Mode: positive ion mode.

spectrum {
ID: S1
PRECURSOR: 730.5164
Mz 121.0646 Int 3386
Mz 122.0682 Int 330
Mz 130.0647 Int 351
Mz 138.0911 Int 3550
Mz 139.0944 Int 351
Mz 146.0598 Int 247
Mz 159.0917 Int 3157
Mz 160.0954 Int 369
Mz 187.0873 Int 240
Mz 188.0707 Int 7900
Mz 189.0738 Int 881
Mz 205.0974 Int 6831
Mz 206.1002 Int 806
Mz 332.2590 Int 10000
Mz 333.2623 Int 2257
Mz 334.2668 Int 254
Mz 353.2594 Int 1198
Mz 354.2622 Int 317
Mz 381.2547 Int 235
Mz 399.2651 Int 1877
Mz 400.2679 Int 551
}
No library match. Formula: undetermined. Fragments with one fitting formula: 159.0917 C10H11N2+, 138.0911 C8H12NO+, 121.0646 C8H9O+. Often a marker: 159.0917 (tryptophan immonium); isomers are possible. RT = 7.3 min

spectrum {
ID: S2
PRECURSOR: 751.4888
Mz 136.0753 Int 3687 (C8H10NO+)
Mz 137.0786 Int 328
Mz 165.0544 Int 2227 (C9H9O3+)
Mz 166.0574 Int 218
Mz 182.0809 Int 10000 (C9H12NO3+)
Mz 183.0844 Int 1074
Mz 330.2432 Int 524 (C21H32NO2+)
Mz 376.2485 Int 2389 (C22H34NO4+)
Mz 377.2519 Int 550
}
C44H67N2O8+; most likely C22H33NO4 as [2M+H]+. No structure assigned. Another ion of the same compound would help confirm this. Estimated probability 0.71. RT = 6.8 min

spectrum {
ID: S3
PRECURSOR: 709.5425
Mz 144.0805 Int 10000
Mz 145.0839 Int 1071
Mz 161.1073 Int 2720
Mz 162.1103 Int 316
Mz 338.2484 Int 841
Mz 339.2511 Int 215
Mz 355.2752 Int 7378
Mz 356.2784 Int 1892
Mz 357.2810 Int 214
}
Possibly a dimer of the ion at 355.2752. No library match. Formula: undetermined. Fragments with one fitting formula: 161.1073 C10H13N2+, 144.0805 C10H10N+. RT = 7.9 min

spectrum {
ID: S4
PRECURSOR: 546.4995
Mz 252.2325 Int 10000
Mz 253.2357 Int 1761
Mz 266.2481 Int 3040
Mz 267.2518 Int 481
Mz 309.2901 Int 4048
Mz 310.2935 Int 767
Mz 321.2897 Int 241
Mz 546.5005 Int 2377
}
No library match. Formula candidates: C34H64N3O2+ (70% of fragment height). RT = 7.6 min

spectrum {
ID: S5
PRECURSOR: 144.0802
Mz 89.0365 Int 255
Mz 90.0480 Int 391
Mz 91.0547 Int 1669 (C7H7+)
Mz 115.0536 Int 5322 (C9H7+)
Mz 116.0601 Int 1111
Mz 117.0662 Int 3074
Mz 118.0625 Int 482
Mz 127.0549 Int 1196
Mz 128.0490 Int 710 (C9H6N+)
Mz 129.0426 Int 307
Mz 129.0584 Int 283
Mz 142.0635 Int 2173
Mz 144.0799 Int 10000 (precursor)
}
Best ion formula, uncertain: C10H10N+. Possibly formed in the source. Estimated probability 0.76. RT = 7.9 min

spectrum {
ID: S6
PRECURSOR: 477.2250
Mz 89.0593 Int 360
Mz 111.1160 Int 977 (C8H15+)
Mz 131.0463 Int 302
Mz 133.0850 Int 206
Mz 171.0072 Int 525
Mz 279.0634 Int 10000 (C17H11O4+)
Mz 280.0670 Int 1588
Mz 281.0660 Int 223
Mz 389.1723 Int 1010
Mz 390.1771 Int 396
Mz 477.2245 Int 8184 (precursor)
}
[M+Na]+ of C27H34O6; a weak lead is CC(C)C(=O)OCC(C)(C)C(OC(=O)c1ccccc1C(=O)OCc1ccccc1)C(C)C or something close to it. Estimated probability 0.55. RT = 8.5 min.
Candidates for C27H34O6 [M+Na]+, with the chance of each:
- CC(C)C(=O)OCC(C)(C)C(OC(=O)c1ccccc1C(=O)OCc1ccccc1)C(C)C 0.55
- CCCC(=O)OCC(C)(C)C(OC(=O)c1ccccc1C(=O)OCc1ccccc1)C(C)C 0.08
- CC(C)C(=O)OC(C(C)C)C(C)(C)COC(=O)c1ccccc1C(=O)OCc1ccccc1 (in silico) 0.03
- none of these 0.34

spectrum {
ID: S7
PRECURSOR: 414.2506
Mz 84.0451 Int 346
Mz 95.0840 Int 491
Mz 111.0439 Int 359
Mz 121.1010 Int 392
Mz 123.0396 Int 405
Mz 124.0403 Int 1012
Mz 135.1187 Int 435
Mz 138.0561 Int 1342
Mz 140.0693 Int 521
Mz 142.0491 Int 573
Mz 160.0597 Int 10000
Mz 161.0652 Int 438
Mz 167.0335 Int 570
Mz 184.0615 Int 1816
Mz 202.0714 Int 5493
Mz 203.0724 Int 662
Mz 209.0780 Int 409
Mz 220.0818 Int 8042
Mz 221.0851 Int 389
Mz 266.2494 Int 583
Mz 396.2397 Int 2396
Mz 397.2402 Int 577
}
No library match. Formula: undetermined. Mass differences fit H2O to 396.2397. Fragments with one fitting formula: 142.0491 C6H8NO3+. RT = 6.2 min

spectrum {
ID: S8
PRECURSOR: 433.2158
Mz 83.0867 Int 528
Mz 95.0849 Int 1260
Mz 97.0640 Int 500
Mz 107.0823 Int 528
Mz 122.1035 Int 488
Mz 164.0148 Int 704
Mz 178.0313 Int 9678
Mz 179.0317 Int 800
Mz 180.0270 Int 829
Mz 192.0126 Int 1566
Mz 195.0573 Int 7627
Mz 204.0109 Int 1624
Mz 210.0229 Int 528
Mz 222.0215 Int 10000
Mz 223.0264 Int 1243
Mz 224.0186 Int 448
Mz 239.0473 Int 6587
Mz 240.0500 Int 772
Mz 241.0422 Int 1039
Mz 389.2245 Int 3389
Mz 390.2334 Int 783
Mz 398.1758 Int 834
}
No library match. Formula: undetermined. Mass differences fit CO2 to 389.2245. Fragments with one fitting formula: 95.0849 C7H11+. RT = 6.9 min

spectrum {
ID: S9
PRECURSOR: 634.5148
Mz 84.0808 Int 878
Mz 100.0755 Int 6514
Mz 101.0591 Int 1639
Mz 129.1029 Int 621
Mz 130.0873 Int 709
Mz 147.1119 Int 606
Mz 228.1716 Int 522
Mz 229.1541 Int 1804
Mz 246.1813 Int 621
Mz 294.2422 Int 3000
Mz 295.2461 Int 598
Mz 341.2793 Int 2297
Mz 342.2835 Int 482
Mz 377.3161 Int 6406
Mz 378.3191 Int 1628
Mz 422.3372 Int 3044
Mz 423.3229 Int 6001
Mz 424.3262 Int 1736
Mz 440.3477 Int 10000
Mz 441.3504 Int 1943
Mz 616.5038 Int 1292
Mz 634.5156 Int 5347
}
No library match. Formula: undetermined. Mass differences fit H2O to 616.5038. Fragments with one fitting formula: 147.1119 C6H15N2O2+, 100.0755 C5H10NO+, 84.0808 C5H10N+. RT = 8.4 min

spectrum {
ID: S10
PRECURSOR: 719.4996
Mz 95.0870 Int 250
Mz 120.0804 Int 5020 (C8H10N+)
Mz 121.0830 Int 407
Mz 166.0864 Int 10000 (C9H12NO2+)
Mz 167.0891 Int 1058
Mz 360.2542 Int 1486 (C25H32N2+•)
Mz 361.2547 Int 258
}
Best ion formula, uncertain: C44H67N2O6+. Class: Carboxylic acids and derivatives. Estimated probability 0.87. RT = 7.5 min

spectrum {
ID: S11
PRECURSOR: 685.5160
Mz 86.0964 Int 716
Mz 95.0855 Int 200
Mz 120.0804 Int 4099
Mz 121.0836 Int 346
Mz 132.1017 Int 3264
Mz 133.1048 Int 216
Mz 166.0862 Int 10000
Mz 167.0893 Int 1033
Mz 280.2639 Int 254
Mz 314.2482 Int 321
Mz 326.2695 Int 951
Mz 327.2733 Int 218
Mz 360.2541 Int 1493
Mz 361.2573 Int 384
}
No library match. Formula: undetermined. Fragments with one fitting formula: 166.0862 C9H12NO2+, 132.1017 C6H14NO2+, 120.0804 C8H10N+, 86.0964 C5H12N+. Often a marker: 120.0804 (phenylalanine immonium); isomers are possible. RT = 7.5 min

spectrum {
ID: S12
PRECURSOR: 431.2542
Mz 93.0725 Int 552
Mz 94.0643 Int 2896 (C6H8N+)
Mz 95.0851 Int 797 (C7H11+)
Mz 118.0656 Int 589 (C8H8N+)
Mz 120.0436 Int 1530 (C7H6NO+)
Mz 136.0759 Int 4434 (C8H10NO+)
Mz 146.0606 Int 10000 (C9H8NO+)
Mz 147.0598 Int 621
Mz 148.0416 Int 1398
Mz 150.0573 Int 1179
Mz 163.0884 Int 552
Mz 164.0713 Int 589
Mz 174.0549 Int 6470 (C10H8NO2+)
Mz 175.0605 Int 1085
Mz 191.0810 Int 1010 (C10H11N2O2+)
Mz 192.0640 Int 7305 (C10H10NO3+)
Mz 193.0647 Int 621
Mz 195.1752 Int 690
Mz 202.0482 Int 2333
Mz 209.0922 Int 665 (C10H13N2O3+)
Mz 220.0611 Int 1699
Mz 237.0874 Int 1943 (C11H13N2O4+)
}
Best ion formula, uncertain: C24H35N2O5+. Estimated probability 0.86. RT = 7.0 min

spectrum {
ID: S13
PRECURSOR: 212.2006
Mz 79.0540 Int 5942 (C6H7+)
Mz 81.0696 Int 4351 (C6H9+)
Mz 83.0480 Int 2406 (C5H7O+)
Mz 83.0851 Int 10000 (C6H11+)
Mz 86.0598 Int 3584 (C4H8NO+)
Mz 91.0528 Int 4358
Mz 93.0700 Int 7324 (C7H9+)
Mz 95.0853 Int 8643 (C7H11+)
Mz 97.0650 Int 7246 (C6H9O+)
Mz 97.0997 Int 6177
Mz 100.0746 Int 4932 (C5H10NO+)
Mz 107.0853 Int 4861 (C8H11+)
Mz 109.1012 Int 4478 (C8H13+)
Mz 111.0793 Int 3855 (C7H11O+)
Mz 114.0904 Int 3108 (C6H12NO+)
Mz 121.0998 Int 4976
Mz 135.1160 Int 5840 (C10H15+)
Mz 139.1126 Int 2639
Mz 170.1900 Int 7915 (C11H24N+)
Mz 177.1626 Int 4060 (C13H21+)
Mz 195.1740 Int 2307 (C13H23O+)
Mz 212.2026 Int 3093 (precursor)
}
Tentatively the lipid FA 13:1 amide (C13H25NO, [M+H]+). Estimated probability 0.51. RT = 6.8 min

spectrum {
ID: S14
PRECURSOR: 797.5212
Mz 130.0654 Int 498 (C9H8N+)
Mz 146.0585 Int 244
Mz 159.0913 Int 3462 (C10H11N2+)
Mz 160.0943 Int 354
Mz 187.0859 Int 287
Mz 188.0707 Int 10000 (C11H10NO2+)
Mz 189.0740 Int 1026
Mz 205.0970 Int 9355 (C11H13N2O2+)
Mz 206.1003 Int 1199
Mz 353.2594 Int 1616 (C23H33N2O+)
Mz 354.2629 Int 406
Mz 381.2539 Int 421 (C24H33N2O2+)
Mz 399.2649 Int 2776 (C24H35N2O3+)
Mz 400.2677 Int 801
}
C48H69N4O6+; most likely C24H34N2O3 as [2M+H]+. No structure assigned. Another ion of the same compound would help confirm this. Estimated probability 0.81. RT = 7.4 min

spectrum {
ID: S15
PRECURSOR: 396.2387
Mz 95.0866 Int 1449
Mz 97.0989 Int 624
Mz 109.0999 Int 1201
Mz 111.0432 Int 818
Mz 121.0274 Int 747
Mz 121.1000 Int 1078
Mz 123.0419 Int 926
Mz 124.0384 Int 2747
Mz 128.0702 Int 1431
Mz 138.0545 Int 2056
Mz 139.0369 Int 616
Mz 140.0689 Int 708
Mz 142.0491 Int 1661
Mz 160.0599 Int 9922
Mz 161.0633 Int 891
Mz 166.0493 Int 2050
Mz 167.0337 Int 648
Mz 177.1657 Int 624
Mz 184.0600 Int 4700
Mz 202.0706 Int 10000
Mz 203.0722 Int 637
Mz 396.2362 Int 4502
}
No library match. Formula candidates: C21H34NO6+ (71% of fragment height). Assuming C21H34NO6+: peaks explained: 202.0706 C8H12NO5+, 184.0600 C8H10NO4+, 167.0337 C8H7O4+, 166.0493 C8H8NO3+, 160.0599 C6H10NO4+, 121.1000 C9H13+, 121.0274 C7H5O2+, 111.0432 C6H7O2+, 109.0999 C8H13+. RT = 6.7 min

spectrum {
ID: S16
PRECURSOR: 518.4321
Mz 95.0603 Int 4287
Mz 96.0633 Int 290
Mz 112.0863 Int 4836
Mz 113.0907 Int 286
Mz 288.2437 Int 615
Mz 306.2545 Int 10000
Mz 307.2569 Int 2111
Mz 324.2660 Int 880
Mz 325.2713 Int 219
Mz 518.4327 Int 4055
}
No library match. Formula candidates: C31H56N3O3+ (78% of fragment height). Fragments with one fitting formula: 112.0863 C5H10N3+, 95.0603 C5H7N2+. RT = 7.6 min

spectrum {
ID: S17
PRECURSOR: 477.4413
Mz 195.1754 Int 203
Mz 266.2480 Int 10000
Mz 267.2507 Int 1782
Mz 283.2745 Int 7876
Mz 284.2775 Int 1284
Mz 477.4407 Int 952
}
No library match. Formula candidates: C30H57N2O2+ (60% of fragment height). If right, neutral C30H56N2O2, [M+H]+. Assuming C30H57N2O2+: assigned ions: 283.2745 C17H35N2O+, 266.2480 C17H32NO+. RT = 9.1 min

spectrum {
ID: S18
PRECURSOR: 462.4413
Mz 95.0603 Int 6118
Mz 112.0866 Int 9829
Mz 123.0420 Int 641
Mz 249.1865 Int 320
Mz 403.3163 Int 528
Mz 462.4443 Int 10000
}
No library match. Formula candidates: C29H56N3O+ (83% of fragment height). If right, neutral C29H55N3O, [M+H]+. Assuming C29H56N3O+: fragment formulas: 112.0866 C5H10N3+, 95.0603 C5H7N2+. RT = 8.6 min

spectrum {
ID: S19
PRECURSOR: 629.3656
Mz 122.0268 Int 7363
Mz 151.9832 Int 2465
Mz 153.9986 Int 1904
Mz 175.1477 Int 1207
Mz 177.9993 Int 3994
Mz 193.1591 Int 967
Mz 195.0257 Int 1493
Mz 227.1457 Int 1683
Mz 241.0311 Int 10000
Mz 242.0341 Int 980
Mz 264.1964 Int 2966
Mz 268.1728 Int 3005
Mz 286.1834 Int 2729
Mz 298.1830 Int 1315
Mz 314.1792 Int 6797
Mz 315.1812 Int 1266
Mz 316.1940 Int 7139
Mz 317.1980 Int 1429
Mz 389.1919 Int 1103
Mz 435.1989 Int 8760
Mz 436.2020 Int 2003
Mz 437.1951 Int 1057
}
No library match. Formula: undetermined. RT = 8.5 min

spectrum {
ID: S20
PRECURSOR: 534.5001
Mz 252.2325 Int 10000 (C16H30NO+)
Mz 253.2359 Int 1837
Mz 266.2484 Int 1018 (C17H32NO+)
Mz 323.3068 Int 508
Mz 340.3329 Int 368
Mz 516.4899 Int 293
Mz 517.4777 Int 361
Mz 534.5004 Int 8765 (precursor)
}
Best ion formula, uncertain: C33H64N3O2+. Estimated probability 0.68. RT = 7.4 min

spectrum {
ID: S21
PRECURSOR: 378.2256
Mz 138.0517 Int 365 (C5H9NNaO2+)
Mz 166.0480 Int 959 (C6H9NNaO3+)
Mz 167.0331 Int 299 (C8H7O4+)
Mz 184.0574 Int 1711 (C6H11NNaO4+)
Mz 235.1705 Int 210
Mz 332.1871 Int 338
Mz 350.1936 Int 241 (C17H29NNaO5+)
Mz 378.2254 Int 10000 (precursor)
}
Likely the lipid FA 13:1 amide of aminoadipate (C19H33NO5, [M+Na]+). Another ion of the same compound would help confirm this. Estimated probability 0.75. RT = 6.4 min

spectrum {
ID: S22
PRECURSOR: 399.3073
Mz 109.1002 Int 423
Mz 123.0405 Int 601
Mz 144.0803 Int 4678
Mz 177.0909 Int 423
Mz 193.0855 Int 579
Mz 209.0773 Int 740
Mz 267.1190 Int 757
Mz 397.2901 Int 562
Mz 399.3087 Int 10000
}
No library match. Formula: undetermined. Fragments with one fitting formula: 144.0803 C10H10N+, 109.1002 C8H13+. RT = 9.1 min

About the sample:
Acquired on: maXis
Material: synthetic N-acyl amide mixture from C13:1 fatty acid
Method: LC-MS/MS positive mode, maXis Q-ToF
Run type: standard
Project: Synthetic mixtures of acyl amides
Accession: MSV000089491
